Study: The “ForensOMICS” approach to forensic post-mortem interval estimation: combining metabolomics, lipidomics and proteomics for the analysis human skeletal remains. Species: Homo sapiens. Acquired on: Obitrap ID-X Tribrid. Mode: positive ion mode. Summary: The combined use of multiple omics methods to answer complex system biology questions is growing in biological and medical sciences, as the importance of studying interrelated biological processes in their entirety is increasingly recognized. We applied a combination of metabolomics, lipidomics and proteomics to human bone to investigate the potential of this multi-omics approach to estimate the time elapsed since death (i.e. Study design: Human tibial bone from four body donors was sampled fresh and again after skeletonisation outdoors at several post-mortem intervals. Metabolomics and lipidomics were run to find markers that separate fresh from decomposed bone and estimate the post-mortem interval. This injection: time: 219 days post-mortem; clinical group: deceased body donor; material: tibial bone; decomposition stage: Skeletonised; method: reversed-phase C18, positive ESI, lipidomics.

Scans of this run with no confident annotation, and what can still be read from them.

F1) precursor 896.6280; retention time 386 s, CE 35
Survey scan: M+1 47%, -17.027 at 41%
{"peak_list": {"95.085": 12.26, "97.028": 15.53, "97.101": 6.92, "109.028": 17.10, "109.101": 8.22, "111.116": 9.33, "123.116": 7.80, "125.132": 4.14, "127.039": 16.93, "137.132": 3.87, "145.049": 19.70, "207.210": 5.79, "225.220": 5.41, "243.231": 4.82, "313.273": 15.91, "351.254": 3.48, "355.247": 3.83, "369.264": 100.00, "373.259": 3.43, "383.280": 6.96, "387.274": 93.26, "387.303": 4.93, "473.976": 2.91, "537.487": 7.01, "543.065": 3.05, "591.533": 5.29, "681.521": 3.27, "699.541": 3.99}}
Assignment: Likely formula C46H86O15 ([M+NH4]+, ion C46H90NO15+).
Annotated peaks: m/z 591.533 C38H71O4+ | m/z 537.487 C34H65O4+ | m/z 387.303 C29H39+ | m/z 387.274 C21H39O6+ | m/z 369.264 C21H37O5+ | m/z 313.273 C19H37O3+ | m/z 243.231 C15H31O2+ | m/z 225.220 C15H29O+ | m/z 207.210 C15H27+ | m/z 145.049 C6H9O4+ | m/z 127.039 C6H7O3+ | m/z 125.132 C9H17+ | m/z 123.116 C9H15+ | m/z 111.116 C8H15+ | m/z 109.101 C8H13+ | m/z 109.028 C6H5O2+ | m/z 97.101 C7H13+ | m/z 97.028 C5H5O2+ | m/z 95.085 C7H11+

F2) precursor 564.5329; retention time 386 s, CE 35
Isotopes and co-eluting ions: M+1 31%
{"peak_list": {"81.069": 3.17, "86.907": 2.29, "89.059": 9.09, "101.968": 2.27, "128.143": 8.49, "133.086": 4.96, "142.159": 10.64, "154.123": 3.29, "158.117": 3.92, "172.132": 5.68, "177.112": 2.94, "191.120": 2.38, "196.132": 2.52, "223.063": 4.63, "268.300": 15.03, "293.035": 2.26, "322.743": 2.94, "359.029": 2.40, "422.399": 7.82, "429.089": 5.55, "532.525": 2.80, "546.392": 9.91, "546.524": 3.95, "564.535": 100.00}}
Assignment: Best ion formula, uncertain: C36H70NO3+. This scan alone may not settle the call.
Annotated peaks: m/z 564.535 C36H70NO3+ precursor | m/z 546.524 C36H68NO2+ (H2O lost) | m/z 422.399 C27H52NO2+ (C9H18O lost) | m/z 268.300 C18H38N+ | m/z 196.132 C11H18NO2+ | m/z 172.132 C9H18NO2+ | m/z 158.117 C8H16NO2+ | m/z 154.123 C9H16NO+ | m/z 142.159 C9H20N+ | m/z 128.143 C8H18N+ | m/z 81.069 C6H9+

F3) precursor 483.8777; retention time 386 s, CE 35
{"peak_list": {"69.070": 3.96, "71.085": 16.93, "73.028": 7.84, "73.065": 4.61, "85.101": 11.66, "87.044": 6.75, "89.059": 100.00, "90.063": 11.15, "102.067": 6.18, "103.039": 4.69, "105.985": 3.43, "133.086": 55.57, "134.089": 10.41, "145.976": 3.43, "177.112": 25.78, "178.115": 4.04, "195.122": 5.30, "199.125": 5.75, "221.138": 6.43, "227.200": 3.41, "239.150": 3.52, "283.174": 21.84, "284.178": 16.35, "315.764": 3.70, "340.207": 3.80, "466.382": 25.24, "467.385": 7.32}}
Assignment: Fragments with one fitting formula: 89.059 C4H9O2+, 87.044 C4H7O2+, 85.101 C6H13+, 73.028 C3H5O2+, 71.085 C5H11+. No formula scored well. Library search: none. The spectrum may be mixed.

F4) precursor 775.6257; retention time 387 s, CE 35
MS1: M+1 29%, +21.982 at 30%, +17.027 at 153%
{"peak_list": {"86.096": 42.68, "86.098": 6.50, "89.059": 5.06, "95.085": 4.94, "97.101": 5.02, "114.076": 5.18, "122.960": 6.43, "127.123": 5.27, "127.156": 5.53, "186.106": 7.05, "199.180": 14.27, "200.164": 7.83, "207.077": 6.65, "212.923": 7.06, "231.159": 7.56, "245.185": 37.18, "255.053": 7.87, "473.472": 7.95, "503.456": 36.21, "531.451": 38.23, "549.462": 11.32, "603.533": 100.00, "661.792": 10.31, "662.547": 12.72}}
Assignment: Best ion formula, uncertain: C45H83N4O6+.
Annotated peaks: m/z 603.533 C39H71O4+ (C6H12N4O2 lost) | m/z 549.462 C33H61N2O4+ | m/z 531.451 C33H59N2O3+ | m/z 503.456 C32H59N2O2+ | m/z 473.472 C33H61O+ | m/z 245.185 C12H25N2O3+ | m/z 200.164 C11H22NO2+ | m/z 199.180 C11H23N2O+ | m/z 127.123 C7H15N2+ | m/z 97.101 C7H13+ | m/z 95.085 C7H11+ | m/z 86.096 C5H12N+

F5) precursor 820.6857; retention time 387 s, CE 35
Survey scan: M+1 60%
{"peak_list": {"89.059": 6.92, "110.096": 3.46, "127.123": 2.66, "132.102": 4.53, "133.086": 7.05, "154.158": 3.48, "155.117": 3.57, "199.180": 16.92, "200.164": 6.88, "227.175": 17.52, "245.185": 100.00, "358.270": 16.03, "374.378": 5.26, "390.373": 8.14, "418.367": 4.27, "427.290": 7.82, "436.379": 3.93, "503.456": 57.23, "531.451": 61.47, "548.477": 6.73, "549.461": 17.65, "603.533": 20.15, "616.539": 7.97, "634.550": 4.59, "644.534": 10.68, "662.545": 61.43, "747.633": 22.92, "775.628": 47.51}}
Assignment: Neutral losses: C2H7N to 775.628. Fragments with one fitting formula: 89.059 C4H9O2+. No formula scored well. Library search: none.

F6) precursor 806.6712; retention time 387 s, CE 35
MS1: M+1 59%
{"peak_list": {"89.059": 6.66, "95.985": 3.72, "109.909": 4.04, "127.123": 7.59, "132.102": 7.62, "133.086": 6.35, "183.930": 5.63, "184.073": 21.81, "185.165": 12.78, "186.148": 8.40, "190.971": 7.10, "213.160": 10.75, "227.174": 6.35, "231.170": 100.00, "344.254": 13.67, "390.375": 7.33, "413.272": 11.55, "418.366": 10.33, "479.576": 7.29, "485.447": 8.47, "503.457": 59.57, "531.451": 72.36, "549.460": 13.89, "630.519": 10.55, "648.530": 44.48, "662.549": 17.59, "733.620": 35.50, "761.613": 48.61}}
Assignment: Neutral losses: C2H7N to 761.613. Fragments with one fitting formula: 132.102 C6H14NO2+, 127.123 C7H15N2+, 89.059 C4H9O2+. No formula scored well. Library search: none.

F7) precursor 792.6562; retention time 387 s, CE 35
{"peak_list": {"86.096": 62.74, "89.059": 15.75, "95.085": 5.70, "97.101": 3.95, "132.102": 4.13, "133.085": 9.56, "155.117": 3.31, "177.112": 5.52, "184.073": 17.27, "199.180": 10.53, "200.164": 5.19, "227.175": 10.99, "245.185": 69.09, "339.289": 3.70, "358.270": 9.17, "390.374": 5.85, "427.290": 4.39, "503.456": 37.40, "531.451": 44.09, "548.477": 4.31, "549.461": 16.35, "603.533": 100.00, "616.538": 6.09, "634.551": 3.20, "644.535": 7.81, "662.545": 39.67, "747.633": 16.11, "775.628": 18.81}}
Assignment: Likely formula C45H82N4O6 ([M+NH4]+, ion C45H86N5O6+). The spectrum may be mixed.
Annotated peaks: m/z 775.628 C45H83N4O6+ (NH3 lost) | m/z 747.633 C44H83N4O5+ (CH3NO lost) | m/z 662.545 C39H72N3O5+ (C6H14N2O lost) | m/z 644.535 C39H70N3O4+ (C6H16N2O2 lost) | m/z 616.538 C38H70N3O3+ (C7H16N2O3 lost) | m/z 603.533 C39H71O4+ (C6H15N5O2 lost) | m/z 549.461 C33H61N2O4+ | m/z 548.477 C33H62N3O3+ | m/z 531.451 C33H59N2O3+ | m/z 503.456 C32H59N2O2+ | m/z 427.290 C21H39N4O5+ | m/z 358.270 C18H36N3O4+ | m/z 245.185 C12H25N2O3+ | m/z 227.175 C12H23N2O2+ | m/z 200.164 C11H22NO2+ | m/z 199.180 C11H23N2O+ | m/z 184.073 C9H12O4+• | m/z 132.102 C6H14NO2+ | m/z 95.085 C7H11+ | m/z 86.096 C5H12N+

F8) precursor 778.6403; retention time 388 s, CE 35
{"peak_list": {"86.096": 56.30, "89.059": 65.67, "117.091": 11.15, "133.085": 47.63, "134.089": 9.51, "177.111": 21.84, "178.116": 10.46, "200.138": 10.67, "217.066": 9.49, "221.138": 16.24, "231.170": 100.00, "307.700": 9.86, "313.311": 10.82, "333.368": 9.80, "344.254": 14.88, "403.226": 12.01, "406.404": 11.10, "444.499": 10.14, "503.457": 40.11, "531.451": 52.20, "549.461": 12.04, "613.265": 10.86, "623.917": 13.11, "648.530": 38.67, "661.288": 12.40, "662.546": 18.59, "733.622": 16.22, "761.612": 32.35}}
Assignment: Best ion formula, uncertain: C44H84N5O6+. This scan alone may not settle the call. The spectrum may be mixed.
Annotated peaks: m/z 761.612 C44H81N4O6+ (NH3 lost) | m/z 662.546 C39H72N3O5+ (C5H12N2O lost) | m/z 648.530 C38H70N3O5+ (C6H14N2O lost) | m/z 549.461 C33H61N2O4+ | m/z 531.451 C33H59N2O3+ | m/z 503.457 C32H59N2O2+ | m/z 406.404 C27H52NO+ | m/z 403.226 C27H31O3+ | m/z 344.254 C17H34N3O4+ | m/z 231.170 C11H23N2O3+ | m/z 200.138 C9H18N3O2+ | m/z 117.091 C6H13O2+ | m/z 86.096 C5H12N+
